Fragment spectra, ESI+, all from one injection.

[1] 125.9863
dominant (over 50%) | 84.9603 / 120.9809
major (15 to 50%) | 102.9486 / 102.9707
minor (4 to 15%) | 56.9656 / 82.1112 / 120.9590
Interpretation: Reads as inorganic or metal-containing ion. Estimated probability 0.80. It comes off at 491 s.

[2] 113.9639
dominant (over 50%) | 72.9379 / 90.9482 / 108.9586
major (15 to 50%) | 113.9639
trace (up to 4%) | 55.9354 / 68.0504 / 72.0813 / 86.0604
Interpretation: Reads as iron adduct ion (FeC2H4NO+). Estimated probability 0.97. It comes off at 492 s.

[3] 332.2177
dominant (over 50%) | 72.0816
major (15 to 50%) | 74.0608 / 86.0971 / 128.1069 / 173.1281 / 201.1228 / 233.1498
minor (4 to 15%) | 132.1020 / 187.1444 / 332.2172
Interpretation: Ion C15H30N3O5+, likely [M+H]+ of C15H29N3O5; structure open. Estimated probability 1.00. It comes off at 492 s.
Chance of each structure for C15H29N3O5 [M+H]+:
0.16 Val-Thr-Leu, CC(C)CC(NC(=O)C(NC(=O)C(N)C(C)C)C(C)O)C(=O)O
0.06 Val-Thr-Ile, CCC(C)C(NC(=O)C(NC(=O)C(N)C(C)C)C(C)O)C(=O)O
0.78 not listed
Fragment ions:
332.2172 = precursor
233.1498 = C10H21N2O4+
187.1444 = C9H19N2O2+
173.1281 = C8H17N2O2+
132.1020 = C6H14NO2+
128.1069 = C7H14NO+
86.0971 = C5H12N+
74.0608 = C3H8NO+
72.0816 = C4H10N+

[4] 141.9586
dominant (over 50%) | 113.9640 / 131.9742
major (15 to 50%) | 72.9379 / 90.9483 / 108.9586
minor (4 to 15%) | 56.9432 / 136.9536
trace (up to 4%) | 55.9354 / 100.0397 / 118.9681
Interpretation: Reads as inorganic or metal-containing ion. Estimated probability 0.80. It comes off at 493 s.

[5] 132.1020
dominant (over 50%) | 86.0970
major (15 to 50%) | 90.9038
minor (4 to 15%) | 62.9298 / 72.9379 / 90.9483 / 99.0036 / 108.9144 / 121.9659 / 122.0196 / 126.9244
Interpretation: [M+H]+ of C6H13NO2; a weak lead is Leucine, CC(C)CC(N)C(=O)O or something close to it. Class: Carboxylic acids and derivatives. Estimated probability 0.57. It comes off at 493 s.
Chance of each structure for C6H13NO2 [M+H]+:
0.57 Leucine, CC(C)CC(N)C(=O)O
0.10 Isoleucine, CCC(C)C(N)C(=O)O
0.33 not listed
Fragment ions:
86.0970 = C5H12N+

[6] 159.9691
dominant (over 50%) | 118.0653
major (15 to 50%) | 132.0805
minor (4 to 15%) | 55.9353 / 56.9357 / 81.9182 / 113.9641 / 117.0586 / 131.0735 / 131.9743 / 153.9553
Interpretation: Mass differences fit CO to 131.9743. No formula scored well. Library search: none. It comes off at 494 s.

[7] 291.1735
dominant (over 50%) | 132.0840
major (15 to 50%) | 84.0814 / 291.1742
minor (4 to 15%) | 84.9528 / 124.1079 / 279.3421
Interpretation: Ion C13H27N2O3S+, likely [M+H]+ of C13H26N2O3S; structure open. Class: Carboxylic acids and derivatives. This scan alone may not settle the call. Estimated probability 0.93. It comes off at 494 s.
Fragment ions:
291.1742 = precursor
132.0840 = C6H14NS+
84.0814 = C5H10N+

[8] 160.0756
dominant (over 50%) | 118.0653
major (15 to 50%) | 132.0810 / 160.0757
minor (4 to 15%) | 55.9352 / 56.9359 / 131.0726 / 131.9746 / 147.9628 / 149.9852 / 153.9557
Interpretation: Ion C10H10NO+, likely [M+H]+ of C10H9NO; structure open. Class: Indoles and derivatives. Estimated probability 0.89. It comes off at 495 s.
Chance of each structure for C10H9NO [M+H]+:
0.13 Indole-3-acetaldehyde, O=CCc1c[nH]c2ccccc12
0.87 not listed
Fragment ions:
160.0757 = precursor
132.0810 = C9H10N+
118.0653 = C8H8N+

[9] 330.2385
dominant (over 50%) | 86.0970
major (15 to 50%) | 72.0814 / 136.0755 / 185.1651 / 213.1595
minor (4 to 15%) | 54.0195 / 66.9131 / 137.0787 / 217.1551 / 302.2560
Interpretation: Ion C16H32N3O4+, likely [M+H]+ of C16H31N3O4; structure open. Estimated probability 0.97. It comes off at 507 s.
Chance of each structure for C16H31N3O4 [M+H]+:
0.11 Leu-Val-Val, CC(C)CC(N)C(=O)NC(C(=O)NC(C(=O)O)C(C)C)C(C)C
0.05 Ile-Val-Val, CCC(C)C(N)C(=O)NC(C(=O)NC(C(=O)O)C(C)C)C(C)C
0.05 Val-Ile-Val, CCC(C)C(NC(=O)C(N)C(C)C)C(=O)NC(C(=O)O)C(C)C
0.03 Val-Leu-Val, CC(C)CC(NC(=O)C(N)C(C)C)C(=O)NC(C(=O)O)C(C)C
0.76 not listed
Fragment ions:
217.1551 = C10H21N2O3+
213.1595 = C11H21N2O2+
185.1651 = C10H21N2O+
136.0755 = C8H10NO+
86.0970 = C5H12N+
72.0814 = C4H10N+

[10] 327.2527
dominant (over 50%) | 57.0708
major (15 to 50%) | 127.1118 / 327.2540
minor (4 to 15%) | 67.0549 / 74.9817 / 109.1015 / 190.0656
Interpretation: Tentative composition C19H35O4+. It comes off at 507 s.
Fragment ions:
327.2540 = precursor
127.1118 = C8H15O+
109.1015 = C8H13+
67.0549 = C5H7+
57.0708 = C4H9+

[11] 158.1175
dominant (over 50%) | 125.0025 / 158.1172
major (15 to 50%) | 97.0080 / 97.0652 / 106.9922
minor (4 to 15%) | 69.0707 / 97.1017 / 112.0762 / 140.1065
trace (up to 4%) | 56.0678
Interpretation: Tentative composition C8H16NO2+. This ion alone may not settle the call. Much of the strong signal is not assigned to this ion. It comes off at 511 s.

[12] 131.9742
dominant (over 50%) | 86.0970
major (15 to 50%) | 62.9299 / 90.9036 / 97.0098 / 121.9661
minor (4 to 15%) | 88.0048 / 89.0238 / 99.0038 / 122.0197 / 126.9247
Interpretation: No formula scored well. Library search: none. It comes off at 511 s.

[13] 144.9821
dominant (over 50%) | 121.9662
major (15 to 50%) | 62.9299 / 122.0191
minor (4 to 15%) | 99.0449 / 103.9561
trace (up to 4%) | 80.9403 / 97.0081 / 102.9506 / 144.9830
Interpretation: Reads as inorganic or metal-containing ion. Estimated probability 0.80. It comes off at 512 s.

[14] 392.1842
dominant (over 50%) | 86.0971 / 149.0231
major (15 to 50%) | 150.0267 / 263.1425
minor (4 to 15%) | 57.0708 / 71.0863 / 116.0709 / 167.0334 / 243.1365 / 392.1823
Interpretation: Mass differences fit C5H7NO3 to 263.1425. Small ions: 116.0709 C5H10NO2+, 86.0971 C5H12N+. Often a marker: 86.0971 (leucine or isoleucine immonium); isomers are possible. No formula scored well. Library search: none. It comes off at 512 s.

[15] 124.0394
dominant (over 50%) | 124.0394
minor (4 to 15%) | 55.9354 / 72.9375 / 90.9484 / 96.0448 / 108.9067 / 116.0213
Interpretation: Tentative composition C6H6NO2+. This scan alone may not settle the call. It comes off at 513 s.

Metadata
Mass spectrometer: Q Exactive
Material: sewage sludge
Method: iterative inclusion list acquisition
Project: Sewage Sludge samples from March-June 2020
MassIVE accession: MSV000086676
